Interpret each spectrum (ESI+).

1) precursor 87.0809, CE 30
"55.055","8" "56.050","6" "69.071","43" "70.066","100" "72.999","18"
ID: Neutral losses: H2O to 69.071. Small ions: 69.071 C5H9+, 56.050 C3H6N+. No formula scored well. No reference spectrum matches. tR 10.5 min.

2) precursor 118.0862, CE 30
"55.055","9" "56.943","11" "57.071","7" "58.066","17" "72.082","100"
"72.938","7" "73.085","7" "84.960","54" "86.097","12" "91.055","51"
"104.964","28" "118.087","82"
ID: The ion is C5H12NO2+. tR 10.5 min.

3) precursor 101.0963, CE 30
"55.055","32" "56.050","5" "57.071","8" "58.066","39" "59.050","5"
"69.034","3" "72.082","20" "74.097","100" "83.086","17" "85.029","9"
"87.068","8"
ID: The ion is C6H13O+. Another ion of the same compound would help confirm this. tR 10.5 min.

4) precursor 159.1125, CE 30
"70.029","4" "72.045","100"[C3H6NO+] "72.938","5" "84.961","6" "114.055","49"[C5H8NO2+]
"127.980","4" "159.112","28"[precursor]
ID: [M+H]+ of C7H14N2O2; best candidate, uncertain: N,N-dimethylmorpholine-4-carboxamide, CN(C)C(=O)N1CCOCC1. tR 10.5 min.
Ranked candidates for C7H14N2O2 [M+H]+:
  N,N-dimethylmorpholine-4-carboxamide, CN(C)C(=O)N1CCOCC1 0.55
  none of these 0.45

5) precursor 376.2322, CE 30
"83.086","21"[C6H11+] "88.076","33" "95.086","29"[C7H11+] "97.065","68"[C6H9O+] "99.044","37"[C5H7O2+]
"101.060","48"[C5H9O2+] "111.081","53"[C7H11O+] "113.060","25"[C6H9O2+] "115.076","47"[C6H11O2+] "121.101","40"[C9H13+]
"123.080","53"[C8H11O+] "141.091","25"[C8H13O2+] "157.085","40" "169.087","43"[C9H13O3+] "175.096","21"[C8H15O4+]
"203.090","22" "213.112","100"[C11H17O4+] "268.306","18" "332.684","19"
ID: Tentative composition C18H34NO7+. tR 10.5 min.

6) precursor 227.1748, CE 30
"57.071","13"[C4H9+] "61.041","11" "73.040","9"[C2H5N2O+] "81.071","17"[C6H9+] "83.086","8"[C6H11+]
"90.977","20" "93.070","14"[C7H9+] "95.086","30"[C7H11+] "107.086","12"[C8H11+] "109.101","23"[C8H13+]
"113.072","19"[C5H9N2O+] "121.101","17"[C9H13+] "123.080","22"[C8H11O+] "127.087","9"[C6H11N2O+] "137.133","100"[C10H17+]
"149.096","20"[C10H13O+] "154.159","10"[C10H20N+] "167.107","8"[C10H15O2+] "169.087","15" "184.098","9"
"197.164","61" "227.177","88"[precursor]
ID: Tentative composition C12H23N2O2+. tR 10.5 min.

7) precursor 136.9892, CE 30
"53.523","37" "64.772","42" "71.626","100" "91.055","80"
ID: Likely iron adduct ion: FeC2H9O3+. This scan alone may not settle the call. tR 10.5 min.

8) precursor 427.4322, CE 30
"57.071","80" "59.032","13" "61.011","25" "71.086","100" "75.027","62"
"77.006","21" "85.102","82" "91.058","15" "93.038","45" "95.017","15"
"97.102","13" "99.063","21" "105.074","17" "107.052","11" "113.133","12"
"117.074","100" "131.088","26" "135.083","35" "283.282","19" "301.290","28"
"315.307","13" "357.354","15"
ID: Small ions: 113.133 C8H17+, 97.102 C7H13+, 85.102 C6H13+, 71.086 C5H11+. Tentative formulas, best first: C28H59S+ 0.10. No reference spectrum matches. tR 10.5 min.

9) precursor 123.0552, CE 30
"66.077","1" "67.055","2"[C5H7+] "79.055","3" "80.050","9"[C5H6N+] "81.071","4"
"90.904","1" "95.085","2" "96.045","4"[C5H6NO+] "113.019","1" "123.056","100"[precursor]
ID: [M+H]+ of C6H6N2O, probably Nicotinamide, NC(=O)c1cccnc1. Likely class: Pyridines and derivatives. tR 10.6 min.
Ranked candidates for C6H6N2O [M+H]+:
  Nicotinamide, NC(=O)c1cccnc1 0.88
  Isonicotinamide, NC(=O)c1ccncc1 0.06
  none of these 0.06

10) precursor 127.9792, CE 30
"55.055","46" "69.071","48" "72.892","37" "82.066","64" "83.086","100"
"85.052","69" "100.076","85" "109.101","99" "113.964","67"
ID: Likely iron adduct ion: FeC3H6NO+. This scan alone may not settle the call. tR 10.6 min.

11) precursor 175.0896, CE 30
"72.938","3" "88.022","100"[C3H6NS+] "91.055","4"[C7H7+] "98.960","4" "113.964","5"
"114.957","11" "115.964","7" "116.973","6" "117.980","11" "129.070","10"
"130.033","86"[C5H8NOS+] "131.085","28" "132.967","5" "157.065","13" "175.090","12"[precursor]
ID: Ion C7H15N2OS+, likely [M+H]+ of C7H14N2OS; structure open. tR 10.6 min.
Ranked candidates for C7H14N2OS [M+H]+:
  N,N-dimethylmorpholine-4-carbothioamide, CN(C)C(=S)N1CCOCC1 0.36
  none of these 0.64

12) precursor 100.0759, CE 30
"55.055","7"[C4H7+] "56.051","1"[C3H6N+] "58.030","4"[C2H4NO+] "59.050","1"[C3H7O+] "69.034","2"[C4H5O+]
"71.050","1"[C4H7O+] "72.045","2"[C3H6NO+] "81.071","1" "82.066","1"[C5H8N+] "83.086","8"
"98.061","1" "100.076","100"[precursor]
ID: Tentative composition C5H10NO+. tR 10.6 min.

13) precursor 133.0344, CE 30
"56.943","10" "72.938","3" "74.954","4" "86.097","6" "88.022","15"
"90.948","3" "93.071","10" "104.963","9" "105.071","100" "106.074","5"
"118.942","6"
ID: No formula scored well. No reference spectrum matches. tR 10.6 min.

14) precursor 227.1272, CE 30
"57.071","19"[C4H9+] "69.071","22"[C5H9+] "81.071","19"[C6H9+] "83.086","20"[C6H11+] "90.977","32"
"93.071","23"[C7H9+] "95.086","37"[C7H11+] "107.086","20"[C8H11+] "109.066","32"[C7H9O+] "111.081","17"[C7H11O+]
"113.060","25"[C6H9O2+] "121.101","47"[C9H13+] "123.080","100"[C8H11O+] "135.116","19" "137.133","93"[C10H17+]
"149.096","42"[C10H13O+] "163.113","28"[C11H15O+] "167.107","18"[C10H15O2+] "169.087","59"[C9H13O3+] "184.098","15"
"191.106","30" "197.164","58"
ID: Ion C12H19O4+, likely [M+H]+ of C12H18O4; structure open. tR 10.6 min.

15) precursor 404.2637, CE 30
"57.071","50"[C4H9+] "71.086","73"[C5H11+] "88.076","51" "97.065","100"[C6H9O+] "99.044","83"[C5H7O2+]
"101.060","44"[C5H9O2+] "113.060","31"[C6H9O2+] "115.075","69"[C6H11O2+] "119.085","37"[C9H11+] "123.080","53"[C8H11O+]
"140.143","30" "149.023","48"[C8H5O3+] "169.087","61"[C9H13O3+] "172.807","32" "235.009","33"
ID: Tentative composition C20H38NO7+. tR 10.6 min.

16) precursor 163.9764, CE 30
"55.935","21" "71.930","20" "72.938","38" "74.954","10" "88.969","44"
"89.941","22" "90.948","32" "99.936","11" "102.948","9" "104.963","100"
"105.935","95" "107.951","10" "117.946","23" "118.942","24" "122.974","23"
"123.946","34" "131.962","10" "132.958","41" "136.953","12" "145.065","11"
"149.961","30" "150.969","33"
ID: Likely inorganic or metal-containing ion. tR 10.6 min.

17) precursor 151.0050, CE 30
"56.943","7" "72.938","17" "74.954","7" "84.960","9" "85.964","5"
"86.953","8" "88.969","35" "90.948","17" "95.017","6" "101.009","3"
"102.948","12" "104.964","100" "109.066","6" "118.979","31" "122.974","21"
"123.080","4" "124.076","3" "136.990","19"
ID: Likely inorganic or metal-containing ion. tR 10.6 min.

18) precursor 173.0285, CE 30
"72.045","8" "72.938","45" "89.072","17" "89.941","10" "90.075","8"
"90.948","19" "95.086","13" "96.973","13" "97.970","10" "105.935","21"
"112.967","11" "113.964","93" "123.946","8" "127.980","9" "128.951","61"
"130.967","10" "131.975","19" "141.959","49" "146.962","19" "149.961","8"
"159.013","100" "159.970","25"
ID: Likely inorganic or metal-containing ion. tR 10.6 min.

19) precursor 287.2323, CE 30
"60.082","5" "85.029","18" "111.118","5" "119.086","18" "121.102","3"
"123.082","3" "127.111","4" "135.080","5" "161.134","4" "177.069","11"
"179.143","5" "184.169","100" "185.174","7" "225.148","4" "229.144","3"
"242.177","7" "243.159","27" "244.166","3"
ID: Small ions: 85.029 C4H5O2+. No formula scored well. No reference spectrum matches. tR 10.6 min.

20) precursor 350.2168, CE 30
"72.894","11" "97.065","17"[C6H9O+] "100.904","12" "111.081","11"[C7H11O+] "123.080","18"[C8H11O+]
"146.097","21"[C10H12N+] "170.903","9" "192.102","100"[C11H14NO2+] "225.128","13" "305.187","31"
ID: Tentative composition C16H32NO7+. This scan alone may not settle the call. tR 10.6 min.

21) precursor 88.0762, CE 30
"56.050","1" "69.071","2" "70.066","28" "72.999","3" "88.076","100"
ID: Neutral losses: H2O to 70.066. No formula scored well. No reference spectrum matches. tR 10.7 min.

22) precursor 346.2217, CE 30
"58.066","48"[C3H8N+] "78.952","39" "85.878","38" "88.076","100"[C4H10NO+] "97.065","47"[C6H9O+]
"99.044","49"[C5H7O2+] "101.060","78"[C5H9O2+] "109.101","47"[C8H13+] "115.075","41"[C6H11O2+] "116.073","45"
"137.096","43"[C9H13O+] "170.931","40" "251.847","43" "309.118","35" "318.361","41"
"329.161","43"
ID: Tentative composition C17H32NO6+. This scan alone may not settle the call. tR 10.7 min.
Ranked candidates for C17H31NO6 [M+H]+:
  Maoxianamide A, CCC(O)C(C)(O)C=CCC(C)=CC(O)C(=O)NCCC(O)CO 0.21
  none of these 0.79

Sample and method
Sample origin: Homo sapiens
MS platform: Agilent 6545 QTOF
This injection: material: breast cancer cells; genotype: control (empty vector); strain: MDA-MB-231; extract: 80% methanol; chromatography: Reversed phase; Agilent InfityLab Poroshell 120 SB-C18 (100 x 2.1mm, 2.7um)
Title: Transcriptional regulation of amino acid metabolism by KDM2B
